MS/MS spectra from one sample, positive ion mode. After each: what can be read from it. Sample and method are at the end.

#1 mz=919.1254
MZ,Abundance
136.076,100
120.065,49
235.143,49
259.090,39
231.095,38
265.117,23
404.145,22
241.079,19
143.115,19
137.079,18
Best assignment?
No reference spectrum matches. No formula scored well. Fragments with one fitting formula: 120.065 C4H10NO3+. Eluted at 217 s.

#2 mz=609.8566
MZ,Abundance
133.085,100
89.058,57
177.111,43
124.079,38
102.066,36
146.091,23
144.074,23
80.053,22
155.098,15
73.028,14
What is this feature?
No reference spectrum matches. No formula scored well. Fragments with one fitting formula: 89.058 C4H9O2+, 73.028 C3H5O2+. Eluted at 275 s.

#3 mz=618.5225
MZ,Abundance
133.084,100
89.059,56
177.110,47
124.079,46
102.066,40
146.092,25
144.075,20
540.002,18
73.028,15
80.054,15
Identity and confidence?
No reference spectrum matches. No formula scored well. Fragments with one fitting formula: 144.075 C5H10N3O2+, 89.059 C4H9O2+, 73.028 C3H5O2+. Eluted at 291 s.

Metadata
Species: Homo sapiens
Instrument: impact
Run details: clinical group: inflammatory bowel disease; material: intestinal biopsy
